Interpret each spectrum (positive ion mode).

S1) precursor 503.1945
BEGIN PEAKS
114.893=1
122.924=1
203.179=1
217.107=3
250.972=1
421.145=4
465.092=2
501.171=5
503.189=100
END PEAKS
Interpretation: Tentative composition C21H36KO11+. This ion alone may not settle the call. Retention 0.4 min.

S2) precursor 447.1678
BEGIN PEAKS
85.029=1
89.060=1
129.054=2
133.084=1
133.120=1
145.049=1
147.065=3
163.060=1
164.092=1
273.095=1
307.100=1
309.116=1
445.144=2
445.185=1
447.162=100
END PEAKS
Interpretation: Tentative composition C18H32KO10+. This ion alone may not settle the call. Retention 0.4 min.
Fragment ions: 85.029 C4H5O2+; 89.060 C4H9O2+; 129.054 C6H9O3+; 145.049 C6H9O4+; 147.065 C6H11O4+; 163.060 C6H11O5+; 447.162 C18H32KO10+ precursor

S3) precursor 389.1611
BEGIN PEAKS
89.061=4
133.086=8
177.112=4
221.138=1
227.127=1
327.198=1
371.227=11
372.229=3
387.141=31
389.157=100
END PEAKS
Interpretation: C19H26NaO7+; most likely C19H26O7 as [M+Na]+. No structure assigned. Retention 0.4 min.

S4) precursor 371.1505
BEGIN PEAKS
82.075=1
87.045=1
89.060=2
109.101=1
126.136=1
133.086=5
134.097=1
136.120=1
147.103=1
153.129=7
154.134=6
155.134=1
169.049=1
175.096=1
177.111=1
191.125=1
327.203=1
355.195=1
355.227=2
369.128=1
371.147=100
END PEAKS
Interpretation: Tentative composition C16H28KO7+. This ion alone may not settle the call. Retention 0.5 min.

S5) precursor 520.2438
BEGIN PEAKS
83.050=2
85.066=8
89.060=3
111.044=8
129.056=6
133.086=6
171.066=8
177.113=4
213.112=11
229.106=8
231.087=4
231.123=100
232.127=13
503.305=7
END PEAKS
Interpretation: Small ions: 133.086 C6H13O3+, 85.066 C5H9O+. Retention 0.5 min.

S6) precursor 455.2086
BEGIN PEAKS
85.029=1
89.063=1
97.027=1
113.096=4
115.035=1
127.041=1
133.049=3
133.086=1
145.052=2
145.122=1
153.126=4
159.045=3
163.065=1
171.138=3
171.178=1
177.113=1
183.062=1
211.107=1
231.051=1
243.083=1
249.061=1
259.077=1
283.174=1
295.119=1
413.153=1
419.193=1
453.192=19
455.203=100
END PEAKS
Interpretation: Small ions: 133.086 C6H13O3+, 113.096 C7H13O+. Retention 0.5 min.

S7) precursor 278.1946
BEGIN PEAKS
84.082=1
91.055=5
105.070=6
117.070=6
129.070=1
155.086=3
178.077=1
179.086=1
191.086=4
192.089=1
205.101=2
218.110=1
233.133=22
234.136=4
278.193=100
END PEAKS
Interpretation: Small ions: 117.070 C9H9+, 105.070 C8H9+, 91.055 C7H7+. Commonly read as 91.055 (benzyl or tropylium), though other structures fit. Retention 0.5 min.

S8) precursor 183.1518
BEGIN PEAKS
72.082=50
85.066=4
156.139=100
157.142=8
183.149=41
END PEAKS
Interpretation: C10H19N2O+; most likely C10H18N2O as [M+H]+. No structure assigned. This scan alone may not settle the call. Retention 0.5 min.
Possible structures (probability): N-(1-cyano-2-methylpropyl)-3-methylbutanamide, CC(C)CC(=O)NC(C#N)C(C)C as [M+H]+: 0.07; Valrocemide, CCCC(CCC)C(=O)NCC(N)=O as [M+H-H2O]+: 0.03; N-(1-cyano-2-methylpropyl)-2,2-dimethylpropanamide, CC(C)C(C#N)NC(=O)C(C)(C)C as [M+H]+: 0.03; something else: 0.87
Fragment ions: 156.139 C9H18NO+ loss of HCN; 183.149 C10H19N2O+ precursor

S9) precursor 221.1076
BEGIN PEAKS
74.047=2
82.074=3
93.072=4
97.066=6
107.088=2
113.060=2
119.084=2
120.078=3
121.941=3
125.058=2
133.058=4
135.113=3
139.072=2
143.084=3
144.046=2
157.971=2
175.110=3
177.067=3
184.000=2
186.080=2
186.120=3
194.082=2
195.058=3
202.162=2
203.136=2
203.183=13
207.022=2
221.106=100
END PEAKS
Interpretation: Small ions: 135.113 C5H15N2O2+, 113.060 C6H9O2+. Retention 0.6 min.

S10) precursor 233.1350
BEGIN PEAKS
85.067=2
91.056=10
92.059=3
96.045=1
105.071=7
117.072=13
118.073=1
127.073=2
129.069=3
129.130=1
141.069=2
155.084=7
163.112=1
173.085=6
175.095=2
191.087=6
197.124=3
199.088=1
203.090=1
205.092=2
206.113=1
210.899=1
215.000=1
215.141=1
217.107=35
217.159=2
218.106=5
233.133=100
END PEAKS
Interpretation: Composition C18H17+; not identified further. This scan alone may not settle the call. Retention 0.6 min.

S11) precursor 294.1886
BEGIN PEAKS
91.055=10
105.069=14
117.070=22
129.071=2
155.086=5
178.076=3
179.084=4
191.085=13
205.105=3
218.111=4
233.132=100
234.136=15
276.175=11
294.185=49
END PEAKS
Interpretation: [M+H]+ of C20H23NO, probably Amitriptylinoxide, C[N+](C)([O-])CCC=C1c2ccccc2CCc2ccccc21. Likely class: Dibenzocycloheptenes. Retention 0.6 min.
Possible structures for C20H23NO [M+H]+ (probability): Amitriptylinoxide, C[N+](C)([O-])CCC=C1c2ccccc2CCc2ccccc21: 0.82; something else: 0.18
Fragment ions: 91.055 C7H7+ benzyl/tropylium; 105.069 C8H9+; 117.070 C9H9+; 155.086 C12H11+; 191.085 C15H11+; 233.132 C18H17+ from *CCC=C1c2ccccc2CCc2ccccc21; 276.175 C20H22N+ loss of H2O; 294.185 C20H24NO+ precursor

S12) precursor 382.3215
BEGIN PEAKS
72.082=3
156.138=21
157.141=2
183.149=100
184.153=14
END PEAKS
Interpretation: No confident match or formula. Retention 0.6 min.

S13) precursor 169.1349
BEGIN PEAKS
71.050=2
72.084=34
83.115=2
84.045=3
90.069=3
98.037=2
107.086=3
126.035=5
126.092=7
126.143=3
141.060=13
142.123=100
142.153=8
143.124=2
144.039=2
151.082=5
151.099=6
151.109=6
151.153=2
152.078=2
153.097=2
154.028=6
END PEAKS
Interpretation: C9H17N2O+; most likely C9H16N2O as [M+H]+. No structure assigned. Retention 0.6 min.
Fragment ions: 126.092 C7H12NO+ loss of C2H5N; 142.123 C8H16NO+ loss of HCN

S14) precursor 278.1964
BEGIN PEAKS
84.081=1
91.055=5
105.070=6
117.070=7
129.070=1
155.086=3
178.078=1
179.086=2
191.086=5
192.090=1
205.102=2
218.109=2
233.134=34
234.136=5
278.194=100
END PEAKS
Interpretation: No annotation. Retention 0.7 min.

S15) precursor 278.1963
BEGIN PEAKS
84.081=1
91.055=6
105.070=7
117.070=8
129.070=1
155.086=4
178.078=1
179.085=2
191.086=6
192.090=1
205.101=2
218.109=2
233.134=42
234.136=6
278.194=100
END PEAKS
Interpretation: Small ions: 91.055 C7H7+. Commonly read as 91.055 (benzyl or tropylium), though other structures fit. Retention 0.7 min.

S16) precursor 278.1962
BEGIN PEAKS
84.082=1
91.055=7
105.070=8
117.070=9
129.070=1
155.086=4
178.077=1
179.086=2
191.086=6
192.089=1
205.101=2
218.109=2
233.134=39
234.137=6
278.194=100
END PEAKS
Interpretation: Small ions: 91.055 C7H7+. Commonly read as 91.055 (benzyl or tropylium), though other structures fit. Retention 0.7 min.

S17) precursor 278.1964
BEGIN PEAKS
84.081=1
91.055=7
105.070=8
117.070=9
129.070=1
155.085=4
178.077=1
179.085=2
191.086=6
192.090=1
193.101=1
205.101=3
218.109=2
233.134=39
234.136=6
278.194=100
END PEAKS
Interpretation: Unknown. Retention 0.7 min.

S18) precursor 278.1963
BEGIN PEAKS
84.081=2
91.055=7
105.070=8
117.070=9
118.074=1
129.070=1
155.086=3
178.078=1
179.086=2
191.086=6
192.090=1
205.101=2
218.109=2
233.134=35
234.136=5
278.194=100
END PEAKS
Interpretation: Not annotated. Retention 0.7 min.

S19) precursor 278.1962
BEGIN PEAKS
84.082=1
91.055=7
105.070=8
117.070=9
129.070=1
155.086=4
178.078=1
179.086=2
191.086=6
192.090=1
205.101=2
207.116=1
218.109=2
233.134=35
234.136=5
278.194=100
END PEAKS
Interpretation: Small ions: 117.070 C9H9+, 105.070 C8H9+, 91.055 C7H7+. Commonly read as 91.055 (benzyl or tropylium), though other structures fit. Retention 0.7 min.

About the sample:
Species: Euphorbia hyssopifolia
Acquired on: Maxis II q-TOF
Preparation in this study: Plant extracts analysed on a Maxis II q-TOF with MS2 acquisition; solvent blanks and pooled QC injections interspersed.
Material: stem
Dataset: Various plant parts
